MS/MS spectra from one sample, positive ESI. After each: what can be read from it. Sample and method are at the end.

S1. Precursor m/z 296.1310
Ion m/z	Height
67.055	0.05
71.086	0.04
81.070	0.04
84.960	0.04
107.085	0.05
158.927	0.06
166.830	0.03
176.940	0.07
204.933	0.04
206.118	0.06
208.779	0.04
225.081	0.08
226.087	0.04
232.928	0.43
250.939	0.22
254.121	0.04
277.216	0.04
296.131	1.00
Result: Small ions: 107.085 C8H11+, 81.070 C6H9+, 71.086 C5H11+, 67.055 C5H7+. Observed at 4.8 min.

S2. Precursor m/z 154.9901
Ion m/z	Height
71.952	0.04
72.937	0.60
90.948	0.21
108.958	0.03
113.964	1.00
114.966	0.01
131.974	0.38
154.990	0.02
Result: Reads as inorganic or metal-containing ion. Confidence 0.80. Observed at 5.4 min.

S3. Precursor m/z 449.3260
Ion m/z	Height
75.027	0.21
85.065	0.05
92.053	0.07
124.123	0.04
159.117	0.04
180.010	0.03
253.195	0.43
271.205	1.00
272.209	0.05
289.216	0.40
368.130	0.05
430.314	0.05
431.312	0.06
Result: Ion formula probably C27H45O5+. The call may need more than this one scan. Confidence 0.67. Observed at 5.3 min.
Annotated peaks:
  289.216 = C19H29O2+
  271.205 = C19H27O+
  85.065 = C5H9O+
Candidates, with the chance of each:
  0.11 CC(CCCC(C)C1C(O)CC2C3C(O)CC4CC(O)CCC4(C)C3CC(O)C21C)C(=O)O as [M+H-H2O]+
  0.03 C=CCC1C(O)C2C(CC(O)C3(C)C(C(C)CCC(=O)O)CCC23)C2(C)CCC(O)CC12 as [M+H]+
  0.86 none of these

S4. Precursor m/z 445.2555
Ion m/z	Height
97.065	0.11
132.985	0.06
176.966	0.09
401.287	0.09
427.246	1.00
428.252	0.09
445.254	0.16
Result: Ion formula probably C24H38NaO6+. Confidence 0.88. Observed at 4.8 min.
Annotated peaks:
  445.254 = precursor
  427.246 = C24H36NaO5+ (H2O lost)
  97.065 = C6H9O+

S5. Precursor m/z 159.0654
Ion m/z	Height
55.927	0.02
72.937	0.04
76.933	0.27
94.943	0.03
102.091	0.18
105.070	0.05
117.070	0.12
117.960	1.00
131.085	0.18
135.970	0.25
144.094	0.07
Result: Reads as inorganic or metal-containing ion. A better scan would help confirm this. Confidence 0.78. Observed at 5.0 min.

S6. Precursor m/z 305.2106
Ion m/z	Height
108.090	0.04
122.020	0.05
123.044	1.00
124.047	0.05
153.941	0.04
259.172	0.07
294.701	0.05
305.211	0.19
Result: Ion formula probably C19H29O3+. This ion alone may not settle the call. Confidence 0.86. Observed at 5.7 min.
Annotated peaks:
  305.211 = precursor
  123.044 = C7H7O2+

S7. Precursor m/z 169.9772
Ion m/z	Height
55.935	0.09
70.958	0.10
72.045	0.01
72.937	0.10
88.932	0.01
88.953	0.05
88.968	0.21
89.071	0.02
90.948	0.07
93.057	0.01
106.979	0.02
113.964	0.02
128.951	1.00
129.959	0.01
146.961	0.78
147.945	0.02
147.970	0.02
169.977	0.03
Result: Reads as inorganic or metal-containing ion. Confidence 0.80. Observed at 5.1 min.

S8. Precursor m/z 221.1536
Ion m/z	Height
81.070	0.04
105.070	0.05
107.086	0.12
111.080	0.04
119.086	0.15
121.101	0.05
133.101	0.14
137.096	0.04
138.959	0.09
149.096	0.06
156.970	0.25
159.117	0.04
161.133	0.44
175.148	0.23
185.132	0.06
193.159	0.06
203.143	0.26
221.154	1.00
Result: C14H21O2+; most likely C14H20O2 as [M+H]+. No structure assigned. Confidence 0.88. Observed at 5.3 min.
Annotated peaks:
  221.154 = precursor
  203.143 = C14H19O+ (H2O lost)
  193.159 = C13H21O+ (CO lost)
  185.132 = C14H17+ (2 H2O lost)
  175.148 = C13H19+ (CH2O2 lost)
  161.133 = C12H17+ (C2H4O2 lost)
  159.117 = C12H15+ (C2H6O2 lost)
  149.096 = C10H13O+ (C4H8O lost)
  137.096 = C9H13O+ (C5H8O lost)
  133.101 = C10H13+ (C4H8O2 lost)
  121.101 = C9H13+
  119.086 = C9H11+
  111.080 = C7H11O+
  107.086 = C8H11+
  105.070 = C8H9+
  81.070 = C6H9+
Candidates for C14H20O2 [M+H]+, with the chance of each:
  0.10 C=C1CCCC2(C)CC3OC(=O)CC3CC12
  0.90 none of these

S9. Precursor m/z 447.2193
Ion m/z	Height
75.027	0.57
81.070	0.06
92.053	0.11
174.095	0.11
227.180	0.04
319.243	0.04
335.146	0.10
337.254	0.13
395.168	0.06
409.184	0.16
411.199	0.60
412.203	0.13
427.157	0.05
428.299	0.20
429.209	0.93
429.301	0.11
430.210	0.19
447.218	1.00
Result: Precursor loses H2O to 429.209, 2 H2O to 411.199. Ranked ion formulas (unconfirmed): C25H35O5S+ (score 0.83, explains 65%). Assuming C25H35O5S+: main product ions: 429.209 C25H33O4S+, 411.199 C25H31O3S+, 395.168 C24H27O3S+, 337.254 C24H33O+, 335.146 C22H23OS+, 319.243 C24H31+, 227.180 C17H23+, 81.070 C6H9+, 75.027 C3H7S+. Observed at 5.1 min.

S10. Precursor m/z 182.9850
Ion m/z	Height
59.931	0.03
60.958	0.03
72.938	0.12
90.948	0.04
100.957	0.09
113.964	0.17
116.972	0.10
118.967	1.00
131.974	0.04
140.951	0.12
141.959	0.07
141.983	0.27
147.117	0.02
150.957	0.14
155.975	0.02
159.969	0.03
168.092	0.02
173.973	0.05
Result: Reads as inorganic or metal-containing ion. Confidence 0.80. Observed at 5.2 min.

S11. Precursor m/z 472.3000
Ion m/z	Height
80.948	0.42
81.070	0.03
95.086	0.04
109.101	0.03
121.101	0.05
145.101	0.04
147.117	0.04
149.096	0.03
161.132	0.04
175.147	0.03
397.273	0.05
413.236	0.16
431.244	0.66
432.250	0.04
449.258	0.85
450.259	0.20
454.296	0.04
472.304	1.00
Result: Small ions: 145.101 C11H13+, 121.101 C9H13+, 95.086 C7H11+. Observed at 5.1 min.

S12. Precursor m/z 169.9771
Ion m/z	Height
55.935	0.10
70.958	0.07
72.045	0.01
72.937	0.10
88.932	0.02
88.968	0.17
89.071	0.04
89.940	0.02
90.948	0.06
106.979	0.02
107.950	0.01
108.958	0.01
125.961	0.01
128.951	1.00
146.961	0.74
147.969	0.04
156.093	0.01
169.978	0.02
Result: Reads as inorganic or metal-containing ion. Confidence 0.80. Observed at 5.4 min.

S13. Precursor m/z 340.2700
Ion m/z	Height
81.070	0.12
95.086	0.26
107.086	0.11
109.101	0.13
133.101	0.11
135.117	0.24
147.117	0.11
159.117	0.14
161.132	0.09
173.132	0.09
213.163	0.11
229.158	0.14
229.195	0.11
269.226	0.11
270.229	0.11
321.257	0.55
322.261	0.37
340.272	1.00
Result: Precursor loses H2O to 322.261. Small ions: 173.132 C13H17+, 135.117 C10H15+, 133.101 C10H13+, 109.101 C8H13+, 107.086 C8H11+, 95.086 C7H11+, 81.070 C6H9+. Observed at 5.4 min.

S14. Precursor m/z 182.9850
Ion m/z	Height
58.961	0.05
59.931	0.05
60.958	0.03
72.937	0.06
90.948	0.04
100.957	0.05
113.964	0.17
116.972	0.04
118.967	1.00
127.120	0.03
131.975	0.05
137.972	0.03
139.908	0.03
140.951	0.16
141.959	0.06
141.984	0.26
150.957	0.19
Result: Reads as inorganic or metal-containing ion. Confidence 0.80. Observed at 4.8 min.

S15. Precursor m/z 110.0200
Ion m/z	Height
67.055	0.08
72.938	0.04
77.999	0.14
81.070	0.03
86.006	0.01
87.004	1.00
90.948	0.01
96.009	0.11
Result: Reads as magnesium adduct ion (MgC2H4N3O+). A better scan would help confirm this. Confidence 0.90. Observed at 5.0 min.

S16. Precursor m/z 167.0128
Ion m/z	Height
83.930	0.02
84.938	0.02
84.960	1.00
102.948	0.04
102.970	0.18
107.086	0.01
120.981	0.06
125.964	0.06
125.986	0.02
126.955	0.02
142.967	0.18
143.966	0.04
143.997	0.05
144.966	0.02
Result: Reads as inorganic or metal-containing ion. Confidence 0.80. Observed at 5.3 min.

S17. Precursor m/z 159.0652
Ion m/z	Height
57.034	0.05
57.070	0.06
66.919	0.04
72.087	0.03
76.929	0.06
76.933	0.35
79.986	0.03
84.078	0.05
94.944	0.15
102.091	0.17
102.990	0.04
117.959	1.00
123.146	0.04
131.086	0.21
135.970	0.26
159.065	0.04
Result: Reads as inorganic or metal-containing ion. Confidence 0.80. Observed at 5.7 min.

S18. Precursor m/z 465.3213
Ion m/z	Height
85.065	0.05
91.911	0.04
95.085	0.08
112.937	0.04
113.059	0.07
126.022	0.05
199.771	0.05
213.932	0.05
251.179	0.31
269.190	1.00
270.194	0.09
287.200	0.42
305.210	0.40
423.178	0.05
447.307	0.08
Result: C27H45O6+; most likely C27H44O6 as [M+H]+. No structure assigned. A better scan would help confirm this. Confidence 0.90. Observed at 4.8 min.
Annotated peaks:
  305.210 = C19H29O3+
  287.200 = C19H27O2+
  251.179 = C19H23+
  113.059 = C6H9O2+
  95.085 = C7H11+
  85.065 = C5H9O+
Candidates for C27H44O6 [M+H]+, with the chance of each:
  0.21 atroviolacegenin, CC1C2C(CC3C4CC(O)C5CC(O)C(O)CC5(C)C4CCC32C)OC12CCC(CO)CO2
  0.79 none of these

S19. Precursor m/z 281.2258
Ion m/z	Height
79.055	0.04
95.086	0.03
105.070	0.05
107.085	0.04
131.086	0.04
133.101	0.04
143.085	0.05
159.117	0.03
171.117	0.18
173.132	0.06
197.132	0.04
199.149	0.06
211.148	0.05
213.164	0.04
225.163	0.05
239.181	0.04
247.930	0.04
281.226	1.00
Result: Ion formula probably C21H29+. Confidence 0.80. Observed at 5.0 min.
Annotated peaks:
  281.226 = precursor
  225.163 = C17H21+ (C4H8 lost)
  213.164 = C16H21+ (C5H8 lost)
  211.148 = C16H19+ (C5H10 lost)
  199.149 = C15H19+ (C6H10 lost)
  197.132 = C15H17+ (C6H12 lost)
  173.132 = C13H17+
  171.117 = C13H15+
  159.117 = C12H15+
  143.085 = C11H11+
  133.101 = C10H13+
  131.086 = C10H11+
  107.085 = C8H11+
  105.070 = C8H9+
  95.086 = C7H11+
  79.055 = C6H7+
Candidates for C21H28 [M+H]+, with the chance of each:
  0.08 C=C1CCC2C3CC=C4C=C(C)CCC4(C)C3=CCC12C
  0.06 C=C1C=C2C=CC3C4=CCC(C)C4(C)CCC3C2(C)CC1
  0.86 none of these

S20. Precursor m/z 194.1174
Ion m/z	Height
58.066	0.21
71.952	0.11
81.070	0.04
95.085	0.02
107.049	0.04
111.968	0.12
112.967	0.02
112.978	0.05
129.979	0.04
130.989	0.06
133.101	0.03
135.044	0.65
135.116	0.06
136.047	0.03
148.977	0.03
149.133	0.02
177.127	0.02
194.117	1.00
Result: C11H16NO2+; most likely C11H16NO2 as [M]+. No structure assigned. Confidence 0.80. Observed at 5.4 min.
Annotated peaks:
  194.117 = precursor
  135.116 = C10H15+ (CHNO2 lost)
  135.044 = C8H7O2+ (C3H9N lost)
  133.101 = C10H13+ (CH3NO2 lost)
  107.049 = C7H7O+ (C4H9NO lost)
  81.070 = C6H9+
  58.066 = C3H8N+
Candidates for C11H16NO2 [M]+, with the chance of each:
  0.48 (4-carboxyphenyl)methyl-trimethylazanium, C[N+](C)(C)Cc1ccc(C(=O)O)cc1
  0.03 (3-carboxyphenyl)methyl-trimethylazanium, C[N+](C)(C)Cc1cccc(C(=O)O)c1
  0.49 none of these

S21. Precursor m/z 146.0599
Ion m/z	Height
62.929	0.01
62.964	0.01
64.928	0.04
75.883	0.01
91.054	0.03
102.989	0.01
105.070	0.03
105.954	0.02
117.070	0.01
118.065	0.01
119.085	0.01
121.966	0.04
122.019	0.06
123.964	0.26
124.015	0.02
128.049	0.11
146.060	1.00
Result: The ion is C9H8NO+. Observed at 5.6 min.

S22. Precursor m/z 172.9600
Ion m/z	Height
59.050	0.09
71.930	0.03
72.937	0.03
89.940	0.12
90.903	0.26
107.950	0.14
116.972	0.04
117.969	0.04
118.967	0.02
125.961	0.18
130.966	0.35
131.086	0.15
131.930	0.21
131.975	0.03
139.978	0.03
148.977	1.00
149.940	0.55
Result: Reads as inorganic or metal-containing ion. Confidence 0.80. Observed at 5.7 min.

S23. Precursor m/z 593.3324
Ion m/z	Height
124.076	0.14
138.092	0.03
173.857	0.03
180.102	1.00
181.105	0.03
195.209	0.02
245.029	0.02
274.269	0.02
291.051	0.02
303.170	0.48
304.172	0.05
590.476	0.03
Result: Tentatively Urobilinogen, CCC1=C(C)C(Cc2[nH]c(Cc3[nH]c(CC4NC(=O)C(C)=C4CC)c(C)c3CCC(=O)O)c(CCC(=O)O)c2C)NC1=O (C33H44N4O6, [M+H]+). Confidence 0.62. Observed at 5.1 min.
Annotated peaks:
  303.170 = C17H23N2O3+
  180.102 = C10H14NO2+
  124.076 = C7H10NO+
Candidates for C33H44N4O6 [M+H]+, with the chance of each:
  0.62 Urobilinogen, CCC1=C(C)C(Cc2[nH]c(Cc3[nH]c(CC4NC(=O)C(C)=C4CC)c(C)c3CCC(=O)O)c(CCC(=O)O)c2C)NC1=O
  0.06 CCC1=C(C)C(Cc2[nH]c(Cc3[nH]c(CC4NC(=O)C(CC)=C4C)c(C)c3CCC(=O)O)c(CCC(=O)O)c2C)NC1=O
  0.32 none of these

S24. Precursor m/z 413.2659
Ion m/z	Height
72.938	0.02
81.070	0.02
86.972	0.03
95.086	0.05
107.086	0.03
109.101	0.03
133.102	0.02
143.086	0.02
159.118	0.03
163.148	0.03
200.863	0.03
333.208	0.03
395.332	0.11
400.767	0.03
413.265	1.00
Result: C24H38NaO4+; most likely C24H38O4 as [M+Na]+. No structure assigned. Confidence 0.70. Observed at 5.5 min.
Annotated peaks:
  413.265 = precursor
  163.148 = C12H19+
  159.118 = C12H15+
  143.086 = C11H11+
  133.102 = C10H13+
  109.101 = C8H13+
  107.086 = C8H11+
  95.086 = C7H11+
  81.070 = C6H9+
Candidates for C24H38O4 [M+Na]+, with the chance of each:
  0.23 3a,7k-chenodeoxy-cholic-acid, CC(CCC(=O)O)C1CCC2C3C(=O)CC4CC(O)CCC4(C)C3CCC12C
  0.77 none of these

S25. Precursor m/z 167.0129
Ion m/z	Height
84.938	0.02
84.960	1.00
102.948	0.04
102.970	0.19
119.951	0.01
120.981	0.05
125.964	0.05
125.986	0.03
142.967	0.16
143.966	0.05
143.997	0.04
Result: Reads as inorganic or metal-containing ion. Confidence 0.80. Observed at 4.9 min.

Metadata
Species: Rattus norvegicus
MS platform: Q Exactive
Study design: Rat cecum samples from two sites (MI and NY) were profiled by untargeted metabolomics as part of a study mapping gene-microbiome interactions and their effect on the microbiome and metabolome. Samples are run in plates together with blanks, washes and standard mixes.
Sample metadata: extract: 50% MeOH; method: C18 reverse phase, positive mode, Q Exactive; setting: site MI; material: cecum
Data set: CMI - SEED - Cecum Metabolomics
